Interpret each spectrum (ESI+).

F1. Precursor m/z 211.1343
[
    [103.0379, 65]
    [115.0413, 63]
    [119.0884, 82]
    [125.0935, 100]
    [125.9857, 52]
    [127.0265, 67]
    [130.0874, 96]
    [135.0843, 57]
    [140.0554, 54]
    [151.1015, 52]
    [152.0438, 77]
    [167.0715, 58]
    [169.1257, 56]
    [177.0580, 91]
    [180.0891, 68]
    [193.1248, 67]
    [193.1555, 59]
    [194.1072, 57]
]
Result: Tentative composition C12H19O3+. A better scan would help confirm this. Some main peaks are unassigned, so the spectrum may be mixed. It comes off at 1.9 min.

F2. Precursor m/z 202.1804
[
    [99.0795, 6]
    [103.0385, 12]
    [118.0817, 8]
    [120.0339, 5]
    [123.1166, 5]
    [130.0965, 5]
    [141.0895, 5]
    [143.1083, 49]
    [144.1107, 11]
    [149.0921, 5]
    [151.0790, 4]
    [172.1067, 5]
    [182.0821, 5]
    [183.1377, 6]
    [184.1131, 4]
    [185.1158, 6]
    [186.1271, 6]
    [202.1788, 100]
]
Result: The ion is C11H24NO2+. It comes off at 3.1 min.

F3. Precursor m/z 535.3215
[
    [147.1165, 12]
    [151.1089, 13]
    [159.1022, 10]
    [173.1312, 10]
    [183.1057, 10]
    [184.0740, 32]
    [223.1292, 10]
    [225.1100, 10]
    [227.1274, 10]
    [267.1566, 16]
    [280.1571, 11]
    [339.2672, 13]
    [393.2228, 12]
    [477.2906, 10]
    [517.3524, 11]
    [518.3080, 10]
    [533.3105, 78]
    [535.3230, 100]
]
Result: Low-mass fragments fit 159.1022 C8H15O3+, 147.1165 C11H15+. It comes off at 5.3 min.

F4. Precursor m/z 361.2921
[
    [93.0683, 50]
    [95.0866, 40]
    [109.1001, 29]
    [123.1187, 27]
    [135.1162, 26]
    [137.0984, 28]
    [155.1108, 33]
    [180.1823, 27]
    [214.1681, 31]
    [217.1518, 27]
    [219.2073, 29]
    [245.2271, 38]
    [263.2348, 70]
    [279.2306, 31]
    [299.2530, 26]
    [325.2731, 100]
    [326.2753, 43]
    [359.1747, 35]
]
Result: Low-mass fragments fit 135.1162 C10H15+. It comes off at 5.9 min.

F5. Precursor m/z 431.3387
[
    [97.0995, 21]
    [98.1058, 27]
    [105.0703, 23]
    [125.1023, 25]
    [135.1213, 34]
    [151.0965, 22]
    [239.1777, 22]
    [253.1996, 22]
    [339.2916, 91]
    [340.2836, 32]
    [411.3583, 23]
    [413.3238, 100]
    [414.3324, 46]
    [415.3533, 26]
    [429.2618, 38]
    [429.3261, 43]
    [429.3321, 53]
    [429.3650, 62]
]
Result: Low-mass fragments fit 105.0703 C8H9+. It comes off at 7.3 min.

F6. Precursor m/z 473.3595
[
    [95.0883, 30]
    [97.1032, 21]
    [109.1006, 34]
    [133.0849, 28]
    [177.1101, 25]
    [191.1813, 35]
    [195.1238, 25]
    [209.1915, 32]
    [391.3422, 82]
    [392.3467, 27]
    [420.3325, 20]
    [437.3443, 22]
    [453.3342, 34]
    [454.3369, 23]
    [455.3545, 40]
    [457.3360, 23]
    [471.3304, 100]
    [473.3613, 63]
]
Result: Low-mass fragments fit 109.1006 C8H13+. It comes off at 7.4 min.

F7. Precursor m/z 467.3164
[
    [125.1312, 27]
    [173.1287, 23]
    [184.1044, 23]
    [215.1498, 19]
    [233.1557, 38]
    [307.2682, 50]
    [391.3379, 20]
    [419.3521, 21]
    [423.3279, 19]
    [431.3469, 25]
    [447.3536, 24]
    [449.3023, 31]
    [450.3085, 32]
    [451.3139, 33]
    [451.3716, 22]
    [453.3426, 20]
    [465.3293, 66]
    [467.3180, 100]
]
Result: Precursor loses CO2 to 423.3279. It comes off at 7.4 min.

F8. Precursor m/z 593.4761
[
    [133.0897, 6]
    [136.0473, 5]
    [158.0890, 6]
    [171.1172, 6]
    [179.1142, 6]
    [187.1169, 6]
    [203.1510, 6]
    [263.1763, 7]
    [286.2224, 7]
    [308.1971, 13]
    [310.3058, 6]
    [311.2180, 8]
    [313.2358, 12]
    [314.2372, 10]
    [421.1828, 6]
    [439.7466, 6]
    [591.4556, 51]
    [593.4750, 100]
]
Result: Low-mass fragments fit 171.1172 C13H15+. It comes off at 9.4 min.

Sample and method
Listed for the study as a whole: Homo sapiens, environmental samples
Instrument: maXis
Preparation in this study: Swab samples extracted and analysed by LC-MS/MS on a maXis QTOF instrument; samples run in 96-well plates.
Sample metadata: material: house floor surface
Dataset: Amazon skin and environmental samples
Tags: Amazon, skin, environment
Repository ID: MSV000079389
